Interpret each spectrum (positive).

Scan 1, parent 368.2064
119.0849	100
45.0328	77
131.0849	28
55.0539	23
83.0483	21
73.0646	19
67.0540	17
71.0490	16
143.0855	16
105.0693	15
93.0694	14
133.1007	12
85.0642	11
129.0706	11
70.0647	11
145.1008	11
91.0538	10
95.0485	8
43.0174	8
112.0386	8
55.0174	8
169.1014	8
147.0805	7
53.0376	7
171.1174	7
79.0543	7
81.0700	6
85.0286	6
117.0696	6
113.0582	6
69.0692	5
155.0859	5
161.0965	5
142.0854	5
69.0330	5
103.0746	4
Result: Best ion formula, uncertain: C19H30NO6+. It comes off at 348 s.
Fragment ions: 43.0174 C2H3O+; 45.0328 C2H5O+; 53.0376 C4H5+; 55.0174 C3H3O+; 55.0539 C4H7+; 67.0540 C5H7+; 69.0330 C4H5O+; 69.0692 C5H9+; 70.0647 C4H8N+; 71.0490 C4H7O+; 73.0646 C4H9O+; 79.0543 C6H7+; 81.0700 C6H9+; 83.0483 C5H7O+; 85.0286 C4H5O2+; 85.0642 C5H9O+; 91.0538 C7H7+; 93.0694 C7H9+; 95.0485 C6H7O+; 103.0746 C5H11O2+; 105.0693 C8H9+; 112.0386 C5H6NO2+; 117.0696 C9H9+; 119.0849 C9H11+; 131.0849 C10H11+; 133.1007 C10H13+; 142.0854 C7H12NO2+; 143.0855 C11H11+; 145.1008 C11H13+; 147.0805 C10H11O+; 155.0859 C12H11+; 161.0965 C11H13O+; 169.1014 C13H13+

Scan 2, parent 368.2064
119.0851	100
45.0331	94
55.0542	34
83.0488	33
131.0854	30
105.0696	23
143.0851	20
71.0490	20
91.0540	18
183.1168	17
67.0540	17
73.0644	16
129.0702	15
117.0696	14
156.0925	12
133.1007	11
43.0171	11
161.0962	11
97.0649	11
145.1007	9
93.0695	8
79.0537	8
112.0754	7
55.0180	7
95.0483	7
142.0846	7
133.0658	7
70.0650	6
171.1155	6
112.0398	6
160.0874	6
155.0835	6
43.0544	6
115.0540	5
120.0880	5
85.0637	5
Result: Best ion formula, uncertain: C19H30NO6+. It comes off at 349 s.
Fragment ions: 43.0171 C2H3O+; 43.0544 C3H7+; 45.0331 C2H5O+; 55.0180 C3H3O+; 55.0542 C4H7+; 67.0540 C5H7+; 70.0650 C4H8N+; 71.0490 C4H7O+; 73.0644 C4H9O+; 79.0537 C6H7+; 83.0488 C5H7O+; 85.0637 C5H9O+; 91.0540 C7H7+; 93.0695 C7H9+; 95.0483 C6H7O+; 97.0649 C6H9O+; 105.0696 C8H9+; 112.0398 C5H6NO2+; 112.0754 C6H10NO+; 115.0540 C9H7+; 117.0696 C9H9+; 119.0851 C9H11+; 129.0702 C10H9+; 131.0854 C10H11+; 133.1007 C10H13+; 143.0851 C11H11+; 145.1007 C11H13+; 156.0925 C12H12+•; 161.0962 C11H13O+; 171.1155 C13H15+; 183.1168 C14H15+

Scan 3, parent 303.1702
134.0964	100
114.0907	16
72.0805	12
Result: Best ion formula, uncertain: C17H23N2O3+. It comes off at 350 s.
Fragment ions: 72.0805 C4H10N+; 114.0907 C6H12NO+; 134.0964 C9H12N+

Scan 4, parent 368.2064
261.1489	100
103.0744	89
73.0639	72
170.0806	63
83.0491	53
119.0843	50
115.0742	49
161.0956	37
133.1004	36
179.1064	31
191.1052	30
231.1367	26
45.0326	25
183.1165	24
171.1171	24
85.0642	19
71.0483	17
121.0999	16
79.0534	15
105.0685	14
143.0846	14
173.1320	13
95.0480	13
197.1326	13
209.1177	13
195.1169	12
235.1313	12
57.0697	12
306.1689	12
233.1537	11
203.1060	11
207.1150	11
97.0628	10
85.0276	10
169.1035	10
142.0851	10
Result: Ion C19H30NO6+, likely [M+H]+ of C19H29NO6; structure open. It comes off at 351 s.
Candidates for C19H29NO6 [M+H]+, with the chance of each: COC1C(C)COC(C(C)=CC=CC=CCCC(=O)O)C1OC(=O)CN (in silico) (0.20); not listed (0.80)
Fragment ions: 45.0326 C2H5O+; 57.0697 C4H9+; 71.0483 C4H7O+; 73.0639 C4H9O+; 79.0534 C6H7+; 83.0491 C5H7O+; 85.0276 C4H5O2+; 85.0642 C5H9O+; 95.0480 C6H7O+; 103.0744 C5H11O2+; 115.0742 C6H11O2+; 119.0843 C9H11+; 121.0999 C9H13+; 133.1004 C10H13+; 142.0851 C7H12NO2+; 143.0846 C11H11+; 161.0956 C11H13O+; 170.0806 C8H12NO3+; 171.1171 C13H15+; 173.1320 C13H17+; 179.1064 C11H15O2+; 183.1165 C14H15+; 191.1052 C12H15O2+; 195.1169 C15H15+; 197.1326 C15H17+; 203.1060 C13H15O2+; 209.1177 C12H17O3+; 231.1367 C15H19O2+; 233.1537 C15H21O2+; 235.1313 C14H19O3+; 261.1489 C16H21O3+; 306.1689 C17H24NO4+ (loss of C2H6O2)

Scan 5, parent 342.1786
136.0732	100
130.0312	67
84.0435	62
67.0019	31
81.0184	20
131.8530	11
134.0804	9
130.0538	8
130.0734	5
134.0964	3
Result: Small ions: 134.0804 C5H12NO3+, 84.0435 C4H6NO+. Often a marker: 84.0435 (glutamate or glutamine fragment); isomers are possible. No confident formula. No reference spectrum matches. It comes off at 353 s.

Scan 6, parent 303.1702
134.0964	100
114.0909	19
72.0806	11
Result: Best ion formula, uncertain: C17H23N2O3+. It comes off at 353 s.
Fragment ions: 72.0806 C4H10N+; 114.0909 C6H12NO+; 134.0964 C9H12N+

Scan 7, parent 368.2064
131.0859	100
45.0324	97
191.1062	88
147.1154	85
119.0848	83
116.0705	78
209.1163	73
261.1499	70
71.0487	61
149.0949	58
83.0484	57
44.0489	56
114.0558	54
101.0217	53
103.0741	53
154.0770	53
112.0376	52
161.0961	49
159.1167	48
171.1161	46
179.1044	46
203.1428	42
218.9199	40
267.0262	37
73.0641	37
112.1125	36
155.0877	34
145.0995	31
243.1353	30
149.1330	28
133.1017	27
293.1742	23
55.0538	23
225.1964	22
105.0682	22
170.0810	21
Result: Best ion formula, uncertain: C19H30NO6+. It comes off at 355 s.
Fragment ions: 55.0538 C4H7+; 71.0487 C4H7O+; 73.0641 C4H9O+; 83.0484 C5H7O+; 119.0848 C9H11+; 131.0859 C10H11+; 133.1017 C10H13+; 149.0949 C10H13O+; 149.1330 C11H17+; 154.0770 C12H10+•; 159.1167 C12H15+; 161.0961 C11H13O+; 170.0810 C8H12NO3+; 171.1161 C13H15+; 191.1062 C12H15O2+; 203.1428 C14H19O+; 209.1163 C12H17O3+; 293.1742 C17H25O4+ (loss of C2H5NO2)

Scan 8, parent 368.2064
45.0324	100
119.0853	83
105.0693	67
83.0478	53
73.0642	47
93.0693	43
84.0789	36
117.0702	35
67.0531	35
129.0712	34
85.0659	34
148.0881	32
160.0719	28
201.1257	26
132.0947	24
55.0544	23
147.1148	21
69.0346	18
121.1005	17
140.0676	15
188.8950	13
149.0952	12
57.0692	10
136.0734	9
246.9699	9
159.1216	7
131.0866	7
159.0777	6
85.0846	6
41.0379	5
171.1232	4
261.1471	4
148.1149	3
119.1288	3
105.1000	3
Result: Best ion formula, uncertain: C19H30NO6+. It comes off at 355 s.
Fragment ions: 41.0379 C3H5+; 45.0324 C2H5O+; 55.0544 C4H7+; 57.0692 C4H9+; 67.0531 C5H7+; 73.0642 C4H9O+; 93.0693 C7H9+; 105.0693 C8H9+; 117.0702 C9H9+; 119.0853 C9H11+; 121.1005 C9H13+; 148.0881 C10H12O+•; 149.0952 C10H13O+; 201.1257 C14H17O+

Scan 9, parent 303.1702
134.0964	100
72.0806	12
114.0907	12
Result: Best ion formula, uncertain: C17H23N2O3+. It comes off at 356 s.
Fragment ions: 72.0806 C4H10N+; 114.0907 C6H12NO+; 134.0964 C9H12N+

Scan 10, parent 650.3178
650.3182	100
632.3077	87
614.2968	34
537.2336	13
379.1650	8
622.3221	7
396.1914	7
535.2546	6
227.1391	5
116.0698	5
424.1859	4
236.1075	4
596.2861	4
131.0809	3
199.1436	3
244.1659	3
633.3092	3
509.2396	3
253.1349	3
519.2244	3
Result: Mass differences fit H2O to 632.3077, 2 H2O to 614.2968. Small ions: 116.0698 C5H10NO2+. Formula candidates: C37H45N3NaO6+ (94% of fragment height). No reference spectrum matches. It comes off at 360 s.

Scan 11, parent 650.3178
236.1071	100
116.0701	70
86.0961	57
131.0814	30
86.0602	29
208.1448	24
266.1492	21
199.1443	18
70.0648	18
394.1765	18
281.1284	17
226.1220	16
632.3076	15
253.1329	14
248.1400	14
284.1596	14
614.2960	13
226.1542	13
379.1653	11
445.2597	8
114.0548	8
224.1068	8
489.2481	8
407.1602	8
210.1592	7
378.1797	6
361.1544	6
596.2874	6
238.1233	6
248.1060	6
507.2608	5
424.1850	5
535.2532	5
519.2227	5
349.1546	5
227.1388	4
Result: Mass differences fit H2O to 632.3076, 2 H2O to 614.2960. Small ions: 116.0701 C5H10NO2+, 114.0548 C5H8NO2+, 86.0961 C5H12N+, 86.0602 C4H8NO+, 70.0648 C4H8N+. Often a marker: 86.0961 (leucine or isoleucine immonium), 70.0648 (proline immonium); isomers are possible. No confident formula. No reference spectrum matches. It comes off at 360 s.

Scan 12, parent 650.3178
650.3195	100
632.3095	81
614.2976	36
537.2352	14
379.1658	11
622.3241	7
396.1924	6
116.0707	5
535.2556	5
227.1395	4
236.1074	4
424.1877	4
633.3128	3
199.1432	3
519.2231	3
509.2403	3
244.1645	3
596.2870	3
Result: Mass differences fit H2O to 632.3095, 2 H2O to 614.2976. Small ions: 116.0707 C5H10NO2+. No confident formula. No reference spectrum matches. It comes off at 360 s.

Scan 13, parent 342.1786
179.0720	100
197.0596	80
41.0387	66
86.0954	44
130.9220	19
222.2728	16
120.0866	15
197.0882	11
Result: Small ions: 86.0954 C5H12N+, 41.0387 C3H5+. Often a marker: 86.0954 (leucine or isoleucine immonium); isomers are possible. No confident formula. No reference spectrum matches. It comes off at 361 s.

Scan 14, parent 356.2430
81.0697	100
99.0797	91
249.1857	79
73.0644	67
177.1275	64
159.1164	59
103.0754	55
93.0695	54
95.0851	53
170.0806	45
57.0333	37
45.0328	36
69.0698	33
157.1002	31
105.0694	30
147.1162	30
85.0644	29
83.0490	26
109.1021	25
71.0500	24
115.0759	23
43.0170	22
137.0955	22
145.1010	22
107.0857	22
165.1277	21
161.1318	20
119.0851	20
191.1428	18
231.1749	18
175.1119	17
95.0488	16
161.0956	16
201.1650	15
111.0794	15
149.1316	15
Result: Ion C19H34NO5+, likely [M+H]+ of C19H33NO5; structure open. It comes off at 361 s.
Fragment ions: 43.0170 C2H3O+; 45.0328 C2H5O+; 57.0333 C3H5O+; 69.0698 C5H9+; 73.0644 C4H9O+; 81.0697 C6H9+; 83.0490 C5H7O+; 85.0644 C5H9O+; 93.0695 C7H9+; 95.0488 C6H7O+; 95.0851 C7H11+; 99.0797 C6H11O+; 103.0754 C5H11O2+; 105.0694 C8H9+; 107.0857 C8H11+; 111.0794 C7H11O+; 115.0759 C6H11O2+; 119.0851 C9H11+; 137.0955 C9H13O+; 145.1010 C11H13+; 147.1162 C11H15+; 149.1316 C11H17+; 157.1002 C12H13+; 159.1164 C12H15+; 161.0956 C11H13O+; 161.1318 C12H17+; 165.1277 C11H17O+; 170.0806 C8H12NO3+; 175.1119 C12H15O+; 177.1275 C12H17O+; 191.1428 C13H19O+; 231.1749 C16H23O+; 249.1857 C16H25O2+

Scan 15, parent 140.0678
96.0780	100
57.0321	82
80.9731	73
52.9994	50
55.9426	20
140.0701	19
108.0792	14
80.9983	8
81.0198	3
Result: Ion formula C5H11NNaO2+; adduct and structure open. A better scan would help confirm this. It comes off at 362 s.

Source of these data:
Organism: Aspergillus section Flavi
Instrument: Agilent Quadrupole Time-of-Flight LC/MS
Extract: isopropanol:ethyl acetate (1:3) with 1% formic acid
Time: 7 days
Medium: Czapek yeast agar (CYA)
Material: agar culture plugs
Project: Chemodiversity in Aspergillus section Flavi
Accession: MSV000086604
